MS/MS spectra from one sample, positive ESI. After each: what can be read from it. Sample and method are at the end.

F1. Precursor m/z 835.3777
strong (>30%): 251.1793 [C19H23+] 269.1898 [C19H25O+] 287.2005 [C19H27O2+] 449.2533 593.3680 755.4205 [C39H63O14+ loss of SO3]
medium (5-30%): 69.0706 [C5H9+] 85.0289 [C4H5O2+] 109.0651 [C7H9O+] 115.0756 [C6H11O2+] 127.0390 139.0753 [C8H11O2+] 145.0493 [C6H9O4+] 149.1323 [C11H17+] 155.0854 [C12H11+] 167.1066 [C10H15O2+] 241.1949 [C18H25+] 253.1950 [C19H25+] 281.2262 [C21H29+] 299.2365 [C21H31O+] 395.2943 [C27H39O2+] 413.3050 [C27H41O3+] 431.2432 [C25H35O6+]
weak (<5%): 69.0341 97.0289 [C5H5O2+] 97.0651 145.1013 157.1011 [C12H13+] 159.1167 161.1330 225.1638 267.1740 271.2059 377.2829 [C27H37O+] 413.2333 431.3152 [C27H43O4+]
ID: Ion formula probably C39H63O17S+. Likely class: Steroids and steroid derivatives. tR 4.4 min.

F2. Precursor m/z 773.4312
strong (>30%): 301.0705 [C16H13O6+] 302.0739 303.0761 611.1660
medium (5-30%): 147.1167 [C11H15+] 251.1787 [C19H23+] 253.1945 [C19H25+] 269.1898 [C19H25O+] 271.2054 [C19H27O+] 287.2004 [C19H27O2+] 289.2161 [C19H29O2+] 451.2693 [C25H39O7+] 464.1255 465.1300 593.3660 [C33H53O9+ loss of C6H12O6] 609.1594 610.1647 611.3759 773.4309 [precursor]
weak (<5%): 167.1061 303.1940 305.2101 413.3040 [C27H41O3+] 431.2434 431.3129 449.2526 449.3218 463.1223 467.2593
ID: Ion formula probably C39H65O15+. tR 4.4 min.

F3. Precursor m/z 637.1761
strong (>30%): 313.0704 [C17H13O6+] 433.1126 [C21H21O10+]
medium (5-30%): 271.0599 [C15H11O5+] 295.0597 [C17H11O5+] 315.1341 337.0704 [C19H13O6+] 397.0918 [C21H17O8+] 415.1024 [C21H19O9+] 517.1339 [C25H25O12+ loss of C4H8O4] 637.1769 [precursor]
weak (<5%): 85.0290 109.0286 127.0389 187.0602 [C8H11O5+] 283.0601 [C16H11O5+] 367.0805 [C20H15O7+] 379.0815
ID: [M+H]+ of C29H32O16; a weak lead is CC(=O)OCC1OC(OC2C(c3c(O)cc(O)c4c(=O)cc(-c5ccc(O)cc5)oc34)OC(CO)C(O)C2O)C(O)C(O)C1O or something close to it. tR 4.4 min.
Possible structures for C29H32O16 [M+H]+ (probability): CC(=O)OCC1OC(OC2C(c3c(O)cc(O)c4c(=O)cc(-c5ccc(O)cc5)oc34)OC(CO)C(O)C2O)C(O)C(O)C1O: 0.18; none of these: 0.82

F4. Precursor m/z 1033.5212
strong (>30%): 251.1792 [C19H23+] 269.1898 [C19H25O+] 287.2005 [C19H27O2+]
medium (5-30%): 167.1069 [C10H15O2+] 253.1948 [C19H25+] 271.2053 [C19H27O+] 289.2161 [C19H29O2+] 395.2940 [C27H39O2+] 413.3052 [C27H41O3+] 431.3154 [C27H43O4+] 433.2587 [C25H37O6+] 593.3670 [C33H53O9+] 727.3517 [C36H55O15+] 871.4684 [C44H71O17+ loss of C6H10O5] 1033.5220 [precursor]
weak (<5%): 145.0496 145.1006 147.0655 [C6H11O4+] 147.1163 157.1009 159.1164 225.0754 [C11H13O5+] 225.1632 241.1952 [C18H25+] 243.0862 255.0864 273.0962 279.1070 [C11H19O8+] 281.2252 299.2366 309.1191 [C12H21O9+] 377.2840 415.2488 [C25H35O5+] 449.2533 [C25H37O7+] 451.2687 575.3559
ID: [M+H-H2O]+ of C50H82O23; a weak lead is CC(CCC1(O)OC2CC3C4CC=C5CC(O)CC(OC6OC(C)C(O)C(OC7OCC(O)C(O)C7O)C6OC6OC(CO)C(O)C(O)C6O)C5(C)C4CCC3(C)C2C1C)COC1OC(CO)C(O)C(O)C1O or something close to it. Likely class: Steroids and steroid derivatives. tR 4.5 min.

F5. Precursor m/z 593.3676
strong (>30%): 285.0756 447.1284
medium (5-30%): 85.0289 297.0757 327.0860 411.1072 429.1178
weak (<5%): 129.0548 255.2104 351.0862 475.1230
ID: Ion formula probably C33H53O9+. tR 4.4 min.

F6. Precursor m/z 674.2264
strong (>30%): 209.0808 [C11H13O4+]
medium (5-30%): 149.0598 [C9H9O2+] 153.0910 [C9H13O2+] 177.0546 [C10H9O3+] 181.0859 [C10H13O3+] 256.0636 [C11H14NO4S+]
weak (<5%): 93.0340 [C6H5O+] 121.0649 125.0598 210.0584 254.0482
ID: Ion formula probably C33H40NO12S+. tR 4.5 min.

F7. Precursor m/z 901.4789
strong (>30%): 85.0290 [C4H5O2+] 129.0547 [C6H9O3+] 251.1793 [C19H23+] 269.1899 [C19H25O+] 287.2006 [C19H27O2+]
medium (5-30%): 69.0342 [C4H5O+] 69.0706 [C5H9+] 71.0498 [C4H7O+] 97.0288 [C5H5O2+] 97.0652 [C6H9O+] 109.0652 [C7H9O+] 115.0756 [C6H11O2+] 127.0391 145.0494 [C6H9O4+] 145.1012 [C11H13+] 147.0652 [C6H11O4+] 155.0854 [C12H11+] 163.0602 [C6H11O5+] 167.1067 [C10H15O2+] 241.1948 [C18H25+] 253.1948 [C19H25+] 281.2257 [C21H29+] 395.2943 [C27H39O2+] 413.3055 [C27H41O3+] 431.3152 [C27H43O4+] 595.3113 [C31H47O11+] 739.4266 [C39H63O13+ loss of C6H10O5]
weak (<5%): 83.0496 [C5H7O+] 111.0441 [C6H7O2+] 157.1015 [C12H13+] 159.1170 [C12H15+] 225.1630 [C17H21+] 299.2363 [C21H31O+] 397.2390 [C25H33O4+] 415.2459 901.4806 [precursor]
ID: Ion C45H73O18+, likely [M+H]+ of C45H72O18; structure open. Likely class: Steroids and steroid derivatives. tR 4.5 min.

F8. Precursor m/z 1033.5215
strong (>30%): 251.1791 [C19H23+] 253.1949 [C19H25+] 269.1898 [C19H25O+] 271.2054 [C19H27O+] 287.2005 [C19H27O2+] 289.2161 [C19H29O2+] 413.3045 [C27H41O3+]
medium (5-30%): 145.0494 [C6H9O4+] 147.0657 [C6H11O4+] 147.1168 [C11H15+] 225.0764 [C11H13O5+] 279.1068 [C11H19O8+] 309.1174 [C12H21O9+] 377.2856 [C27H37O+] 395.2939 [C27H39O2+] 431.3151 [C27H43O4+] 433.2599 [C25H37O6+] 449.2535 [C25H37O7+] 451.2682 [C25H39O7+] 575.3562 [C33H51O8+] 593.3687 [C33H53O9+] 597.3271 [C31H49O11+] 727.3531 [C36H55O15+] 729.3700 [C36H57O15+] 871.4674 [C44H71O17+ loss of C6H10O5] 1033.5226 [precursor]
weak (<5%): 143.0860 241.1954 281.2274 [C21H29+] 299.2366 415.2501 [C25H35O5+] 417.2663 435.2746 [C25H39O6+] 581.2972 583.3124 725.4077 [C38H61O13+]
ID: [M+H-H2O]+ of C50H82O23; a weak lead is CC(CCC1(O)OC2CC3C4CC=C5CC(O)CC(OC6OC(C)C(O)C(OC7OCC(O)C(O)C7O)C6OC6OC(CO)C(O)C(O)C6O)C5(C)C4CCC3(C)C2C1C)COC1OC(CO)C(O)C(O)C1O or something close to it. Likely class: Steroids and steroid derivatives. tR 4.5 min.

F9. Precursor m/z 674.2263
strong (>30%): 209.0809 [C11H13O4+]
medium (5-30%): 149.0597 [C9H9O2+] 153.0913 [C9H13O2+] 177.0547 [C10H9O3+] 181.0859 [C10H13O3+] 256.0637 [C11H14NO4S+]
weak (<5%): 93.0340 [C6H5O+] 121.0650 125.0597 191.0707 210.0582 254.0476
ID: Ion formula probably C33H40NO12S+. tR 4.5 min.

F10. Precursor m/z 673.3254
strong (>30%): 349.1467 [C19H25O4S+]
medium (5-30%): 69.0706 [C5H9+] 85.0290 [C4H5O2+] 115.0756 [C6H11O2+] 147.0440 [C9H7O2+] 167.1064 [C10H15O2+] 249.0396 [C12H9O6+] 251.1792 [C19H23+] 269.1895 [C19H25O+] 281.2258 [C21H29+] 493.2594 [C30H37O6+ loss of C3H16O6S] 511.2727 [C27H43O7S+ loss of C6H10O5]
weak (<5%): 97.0651 109.0652 127.0389 145.0499 159.1170 253.1947 287.2004 [C19H27O2+] 367.1575 377.2857 395.2942 [C27H39O2+]
ID: Ion formula probably C33H53O12S+. tR 4.5 min.

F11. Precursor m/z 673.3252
strong (>30%): 349.1467 [C19H25O4S+]
medium (5-30%): 69.0706 [C5H9+] 85.0290 [C4H5O2+] 109.0651 [C7H9O+] 115.0757 [C6H11O2+] 167.1066 [C10H15O2+] 251.1793 [C19H23+] 269.1899 [C19H25O+] 281.2262 [C21H29+] 493.2608 [C27H41O6S+ loss of C6H12O6] 511.2724 [C27H43O7S+ loss of C6H10O5]
weak (<5%): 97.0289 97.0652 121.1015 127.0391 145.0494 157.1015 159.1169 287.2004 367.1579 377.2837 395.2950 [C27H39O2+]
ID: Ion formula probably C33H53O12S+. tR 4.4 min.

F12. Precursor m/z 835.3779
strong (>30%): 251.1792 [C19H23+] 269.1899 [C19H25O+] 287.2004 [C19H27O2+] 449.2532 593.3688 755.4197 [C39H63O14+ loss of SO3]
medium (5-30%): 69.0705 [C5H9+] 85.0289 [C4H5O2+] 109.0652 [C7H9O+] 115.0755 [C6H11O2+] 127.0394 139.0753 [C8H11O2+] 145.0497 [C6H9O4+] 149.1327 [C11H17+] 167.1066 [C10H15O2+] 241.1950 [C18H25+] 281.2263 [C21H29+] 299.2370 [C21H31O+] 395.2950 [C27H39O2+] 413.3047 [C27H41O3+] 431.2469
weak (<5%): 97.0290 97.0652 145.1019 [C11H13+] 155.0857 [C12H11+] 157.1024 185.1329 253.1946 [C19H25+] 271.2055 335.7434 377.2817 385.3220 431.3176 563.8795 719.4012 [C36H63O12S+ loss of C3O5] 745.8751
ID: Ion formula probably C39H63O17S+. Likely class: Steroids and steroid derivatives. tR 4.4 min.

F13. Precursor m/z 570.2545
strong (>30%): 361.1644 [C20H25O6+]
medium (5-30%): 167.0703 [C9H11O3+] 181.0859 [C10H13O3+] 189.0910 [C12H13O2+] 207.1019 [C12H15O3+] 219.1015 [C13H15O3+] 285.1118 [C17H17O4+] 315.1227 [C18H19O5+] 317.1384 [C18H21O5+] 331.1538 [C19H23O5+] 343.1540 [C20H23O5+]
weak (<5%): 85.0289 151.0752 163.0754 175.0753 177.0910 180.0866 257.1167 311.1270 [C19H19O4+] 329.1380
ID: [M+NH4]+ of C27H36O12; a weak lead is COc1cc(C2Oc3c(OC)cc(CCCO)cc3C2COC2OC(CO)C(O)C(O)C2O)cc(OC)c1O or something close to it. Likely class: 2-arylbenzofuran flavonoids. tR 4.5 min.

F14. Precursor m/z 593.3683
strong (>30%): 271.2054 [C19H27O+] 285.0755 [C16H13O5+] 447.1283 451.2686 [C25H39O7+ loss of C8H14O2]
medium (5-30%): 85.0289 [C4H5O2+] 147.1168 [C11H15+] 243.2106 [C18H27+] 253.1948 [C19H25+] 289.2160 [C19H29O2+] 297.0755 [C17H13O5+] 327.0861 411.1071 429.1179 593.3664 [precursor]
weak (<5%): 85.0653 127.0391 129.0546 143.0855 145.1012 351.0857 393.0970 433.2581 475.1238
ID: Ion formula probably C33H53O9+. tR 4.4 min.

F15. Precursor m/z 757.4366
strong (>30%): 99.0808 [C6H11O+] 127.1119 [C8H15O+] 251.1794 [C19H23+] 253.1951 [C19H25+] 269.1899 [C19H25O+] 271.2055 [C19H27O+] 379.2993 [C27H39O+] 397.3101 [C27H41O2+] 451.2688 [C25H39O7+]
medium (5-30%): 81.0705 [C6H9+] 85.0290 [C4H5O2+] 91.0394 [C3H7O3+] 97.0289 [C5H5O2+] 109.1016 [C8H13+] 115.0756 [C6H11O2+] 127.0388 143.0855 [C11H11+] 145.0495 [C6H9O4+] 145.1010 [C11H13+] 147.1168 [C11H15+] 157.1010 [C12H13+] 163.0604 [C6H11O5+] 243.2104 [C18H27+] 255.2103 [C19H27+] 273.2212 [C19H29O+] 287.0545 [C15H11O6+] 287.2007 [C19H27O2+] 289.2161 [C19H29O2+] 361.2882 [C27H37+] 415.3190 [C27H43O3+] 431.2423 [C25H35O6+] 433.2602 [C25H37O6+] 449.2528 [C25H37O7+] 541.3512 559.3604 595.3827 [C33H55O9+ loss of C6H10O5]
ID: Ion C39H65O14+, likely [M+H]+ of C39H64O14; structure open. Likely class: Steroids and steroid derivatives. tR 4.5 min.

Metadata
Organism or sample type: Cordyline fruticosa
Instrument: Orbitrap Fusion
Sample: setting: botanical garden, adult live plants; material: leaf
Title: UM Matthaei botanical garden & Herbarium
